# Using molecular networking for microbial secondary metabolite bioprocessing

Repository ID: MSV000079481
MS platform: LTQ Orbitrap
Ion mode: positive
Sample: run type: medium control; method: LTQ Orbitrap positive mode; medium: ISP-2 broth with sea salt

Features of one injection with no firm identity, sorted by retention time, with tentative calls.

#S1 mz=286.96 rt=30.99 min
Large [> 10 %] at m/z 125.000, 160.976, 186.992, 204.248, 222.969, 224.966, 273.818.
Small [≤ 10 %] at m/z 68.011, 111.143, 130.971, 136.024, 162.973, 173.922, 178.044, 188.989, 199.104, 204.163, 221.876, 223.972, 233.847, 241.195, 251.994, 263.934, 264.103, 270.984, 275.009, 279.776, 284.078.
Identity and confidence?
Likely inorganic or metal-containing ion. (p = 0.80)

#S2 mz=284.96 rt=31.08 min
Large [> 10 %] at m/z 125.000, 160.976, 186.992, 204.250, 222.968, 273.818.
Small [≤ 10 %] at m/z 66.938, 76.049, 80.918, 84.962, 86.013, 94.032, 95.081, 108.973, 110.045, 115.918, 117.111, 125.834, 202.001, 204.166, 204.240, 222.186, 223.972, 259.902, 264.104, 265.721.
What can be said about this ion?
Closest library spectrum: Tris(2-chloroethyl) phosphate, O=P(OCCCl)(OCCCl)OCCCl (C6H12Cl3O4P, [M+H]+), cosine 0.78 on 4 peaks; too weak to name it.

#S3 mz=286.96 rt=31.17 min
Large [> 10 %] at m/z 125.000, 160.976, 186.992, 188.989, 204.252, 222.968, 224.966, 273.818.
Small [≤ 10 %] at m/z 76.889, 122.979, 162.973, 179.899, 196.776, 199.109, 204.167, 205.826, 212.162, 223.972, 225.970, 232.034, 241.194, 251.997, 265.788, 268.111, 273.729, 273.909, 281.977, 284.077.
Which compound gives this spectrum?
Likely inorganic or metal-containing ion. (p = 0.80)

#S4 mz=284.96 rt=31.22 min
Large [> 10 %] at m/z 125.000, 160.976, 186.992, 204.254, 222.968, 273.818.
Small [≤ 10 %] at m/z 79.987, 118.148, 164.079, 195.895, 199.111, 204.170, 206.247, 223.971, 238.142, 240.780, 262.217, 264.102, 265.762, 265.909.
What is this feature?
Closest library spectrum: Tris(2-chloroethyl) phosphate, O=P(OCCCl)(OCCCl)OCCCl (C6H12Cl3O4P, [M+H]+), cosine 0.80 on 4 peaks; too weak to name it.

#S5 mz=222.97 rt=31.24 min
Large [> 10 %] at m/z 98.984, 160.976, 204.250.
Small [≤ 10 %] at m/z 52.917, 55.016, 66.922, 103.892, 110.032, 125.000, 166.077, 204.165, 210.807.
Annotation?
Probably not a sample metabolite as such: calcium adduct ion, CaC8H6NO2Cl+. (p = 0.63)

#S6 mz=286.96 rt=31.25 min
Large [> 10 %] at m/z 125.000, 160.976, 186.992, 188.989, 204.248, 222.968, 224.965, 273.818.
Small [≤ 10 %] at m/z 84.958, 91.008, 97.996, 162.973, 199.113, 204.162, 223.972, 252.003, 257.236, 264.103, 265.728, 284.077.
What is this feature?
Likely inorganic or metal-containing ion. (p = 0.80)

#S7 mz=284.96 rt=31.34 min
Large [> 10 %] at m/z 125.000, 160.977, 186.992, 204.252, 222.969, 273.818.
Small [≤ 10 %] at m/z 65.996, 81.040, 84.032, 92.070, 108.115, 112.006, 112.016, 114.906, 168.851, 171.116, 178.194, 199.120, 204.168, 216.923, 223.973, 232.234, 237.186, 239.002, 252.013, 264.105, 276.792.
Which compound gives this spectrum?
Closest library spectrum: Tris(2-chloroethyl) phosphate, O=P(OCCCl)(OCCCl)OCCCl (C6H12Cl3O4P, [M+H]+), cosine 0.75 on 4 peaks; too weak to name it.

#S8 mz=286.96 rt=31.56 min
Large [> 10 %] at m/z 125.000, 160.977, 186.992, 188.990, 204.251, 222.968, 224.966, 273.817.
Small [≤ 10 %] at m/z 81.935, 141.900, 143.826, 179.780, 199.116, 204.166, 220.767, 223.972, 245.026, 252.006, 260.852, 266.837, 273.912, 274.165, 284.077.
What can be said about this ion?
Likely inorganic or metal-containing ion. (p = 0.80)

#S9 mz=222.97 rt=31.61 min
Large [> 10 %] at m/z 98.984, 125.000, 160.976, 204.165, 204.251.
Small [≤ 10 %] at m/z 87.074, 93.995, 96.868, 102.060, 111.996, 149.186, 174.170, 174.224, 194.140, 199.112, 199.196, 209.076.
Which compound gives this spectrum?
Likely inorganic or metal-containing ion. (p = 0.80)

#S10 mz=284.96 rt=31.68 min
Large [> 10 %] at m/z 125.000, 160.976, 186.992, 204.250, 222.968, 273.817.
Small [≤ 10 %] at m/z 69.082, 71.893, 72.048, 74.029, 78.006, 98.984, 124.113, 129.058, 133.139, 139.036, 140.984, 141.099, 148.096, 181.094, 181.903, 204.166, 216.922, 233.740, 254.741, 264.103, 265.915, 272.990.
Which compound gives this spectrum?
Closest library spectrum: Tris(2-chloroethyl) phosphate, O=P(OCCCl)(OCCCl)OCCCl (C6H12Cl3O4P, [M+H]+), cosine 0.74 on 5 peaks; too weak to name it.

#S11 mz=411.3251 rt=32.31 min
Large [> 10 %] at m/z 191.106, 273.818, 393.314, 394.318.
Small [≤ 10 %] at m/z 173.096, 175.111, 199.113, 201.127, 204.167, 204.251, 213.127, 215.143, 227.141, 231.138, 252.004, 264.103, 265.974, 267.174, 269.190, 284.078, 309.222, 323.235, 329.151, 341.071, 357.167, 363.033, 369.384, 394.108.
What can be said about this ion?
Low-mass fragments fit 173.096 C12H13O+.

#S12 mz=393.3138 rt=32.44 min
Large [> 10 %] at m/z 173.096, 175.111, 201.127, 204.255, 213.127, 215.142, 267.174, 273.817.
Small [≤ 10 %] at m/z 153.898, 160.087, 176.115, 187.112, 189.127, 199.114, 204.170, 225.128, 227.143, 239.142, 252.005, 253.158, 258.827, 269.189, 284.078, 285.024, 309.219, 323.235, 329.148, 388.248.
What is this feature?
Unassigned.

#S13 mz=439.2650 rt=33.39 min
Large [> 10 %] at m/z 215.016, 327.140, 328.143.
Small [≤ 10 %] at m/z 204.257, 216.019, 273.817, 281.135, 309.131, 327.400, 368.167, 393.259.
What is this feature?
Unknown.

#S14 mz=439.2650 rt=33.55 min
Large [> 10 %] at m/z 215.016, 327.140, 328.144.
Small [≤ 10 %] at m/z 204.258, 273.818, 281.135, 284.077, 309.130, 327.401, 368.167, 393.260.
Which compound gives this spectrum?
Unassigned.

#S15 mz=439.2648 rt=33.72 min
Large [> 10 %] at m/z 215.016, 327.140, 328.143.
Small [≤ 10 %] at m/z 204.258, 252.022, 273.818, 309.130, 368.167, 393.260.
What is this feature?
Unknown.

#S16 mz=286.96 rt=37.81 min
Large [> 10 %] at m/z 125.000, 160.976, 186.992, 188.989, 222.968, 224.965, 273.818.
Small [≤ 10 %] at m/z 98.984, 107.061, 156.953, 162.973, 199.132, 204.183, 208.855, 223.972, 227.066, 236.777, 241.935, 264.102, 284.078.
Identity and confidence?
Likely inorganic or metal-containing ion. (p = 0.80)

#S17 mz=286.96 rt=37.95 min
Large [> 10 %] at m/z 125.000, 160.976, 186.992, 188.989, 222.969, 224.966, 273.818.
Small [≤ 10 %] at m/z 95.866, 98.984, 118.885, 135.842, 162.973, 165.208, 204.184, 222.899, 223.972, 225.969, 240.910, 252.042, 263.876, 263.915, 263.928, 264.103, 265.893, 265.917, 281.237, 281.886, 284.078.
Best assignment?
Likely inorganic or metal-containing ion. (p = 0.80)

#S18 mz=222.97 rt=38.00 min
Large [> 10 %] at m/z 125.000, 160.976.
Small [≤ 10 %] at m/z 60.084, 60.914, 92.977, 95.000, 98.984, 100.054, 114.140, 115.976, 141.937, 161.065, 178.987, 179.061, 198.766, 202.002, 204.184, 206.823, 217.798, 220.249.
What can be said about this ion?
Probably not a sample metabolite as such: calcium adduct ion, CaC8H6NO2Cl+. (p = 0.63)

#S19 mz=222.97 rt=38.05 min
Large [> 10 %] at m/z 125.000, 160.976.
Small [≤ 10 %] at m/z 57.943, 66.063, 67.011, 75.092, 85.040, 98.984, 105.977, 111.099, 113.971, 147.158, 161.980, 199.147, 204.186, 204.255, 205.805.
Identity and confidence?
Probably not a sample metabolite as such: calcium adduct ion, CaC8H6NO2Cl+. (p = 0.63)
